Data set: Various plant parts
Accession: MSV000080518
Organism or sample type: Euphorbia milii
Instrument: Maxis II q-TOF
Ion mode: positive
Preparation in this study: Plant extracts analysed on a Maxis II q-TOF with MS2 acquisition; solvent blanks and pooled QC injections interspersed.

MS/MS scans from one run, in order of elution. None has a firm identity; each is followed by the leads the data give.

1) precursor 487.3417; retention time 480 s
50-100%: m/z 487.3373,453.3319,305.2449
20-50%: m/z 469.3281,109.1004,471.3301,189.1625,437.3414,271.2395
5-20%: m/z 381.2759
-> Precursor loses H2O to 469.3281. Best ion formula, uncertain: C30H47O5+. Confidence 0.81.

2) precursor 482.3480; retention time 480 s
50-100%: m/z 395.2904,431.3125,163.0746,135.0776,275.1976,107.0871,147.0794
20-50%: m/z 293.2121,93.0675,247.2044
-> By mass alone: 107.0871 C8H11+.

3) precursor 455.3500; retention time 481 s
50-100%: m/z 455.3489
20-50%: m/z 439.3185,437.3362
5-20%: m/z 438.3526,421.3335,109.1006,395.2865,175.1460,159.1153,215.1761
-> Precursor loses H2O to 437.3362. The ion is C30H47O3+. This scan alone may not settle the call. Confidence 0.95.

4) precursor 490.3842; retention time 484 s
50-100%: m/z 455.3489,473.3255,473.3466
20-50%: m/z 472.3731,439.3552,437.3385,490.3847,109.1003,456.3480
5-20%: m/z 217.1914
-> Precursor loses H2O to 472.3731, H2O + NH3 to 455.3489. The ion is C30H52NO4+. This scan alone may not settle the call. Confidence 0.93.

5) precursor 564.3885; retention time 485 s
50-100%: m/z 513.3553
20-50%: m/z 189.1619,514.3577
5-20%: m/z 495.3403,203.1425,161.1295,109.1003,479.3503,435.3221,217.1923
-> Ranked ion formulas (unconfirmed): C32H54NO7+, score 0.70. If C32H54NO7+: main product ions: 203.1425 C14H19O+, 189.1619 C14H21+, 109.1003 C8H13+.

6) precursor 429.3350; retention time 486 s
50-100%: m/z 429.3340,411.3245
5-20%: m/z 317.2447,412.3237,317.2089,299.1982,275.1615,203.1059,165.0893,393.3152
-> Precursor loses H2O to 411.3245, 2 H2O to 393.3152. Fragment formulas: 411.3245 C28H43O2+, 317.2447 C21H33O2+. Ion C28H45O3+, likely [M+H]+ of C28H44O3; structure open. Confidence 0.83.
Candidates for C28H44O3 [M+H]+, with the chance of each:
  12% CC(C)CCCC(C)C1CCC2C3=C(CCC21C)C1(C)CCC(=O)C(C)(C)C1C(=O)O3 (in silico)
  88% other

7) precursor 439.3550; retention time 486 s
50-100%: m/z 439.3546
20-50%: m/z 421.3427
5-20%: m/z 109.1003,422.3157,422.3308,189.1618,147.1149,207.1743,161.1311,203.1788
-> Precursor loses H2O to 421.3427. Main product ions: 421.3427 C30H45O+, 189.1618 C14H21+, 147.1149 C11H15+, 109.1003 C8H13+. Best ion formula, uncertain: C30H47O2+. Confidence 0.88.

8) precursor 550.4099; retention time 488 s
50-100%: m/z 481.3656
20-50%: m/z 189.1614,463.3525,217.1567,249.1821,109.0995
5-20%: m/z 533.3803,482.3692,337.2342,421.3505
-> Precursor loses NH3 to 533.3803. Fragment formulas: 249.1821 C16H25O2+, 217.1567 C15H21O+, 189.1614 C14H21+, 109.0995 C8H13+. Best ion formula, uncertain: C32H56NO6+. Confidence 0.79.
Candidates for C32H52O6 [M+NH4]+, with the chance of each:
  8% Alisol A 23-acetate, CC(=O)OC(CC(C)C1=C2CC(O)C3C4(C)CCC(=O)C(C)(C)C4CCC3(C)C2(C)CC1)C(O)C(C)(C)O
  4% alisol A 24-acetate, CC(=O)OC(C(O)CC(C)C1=C2CC(O)C3C4(C)CCC(=O)C(C)(C)C4CCC3(C)C2(C)CC1)C(C)(C)O
  88% other
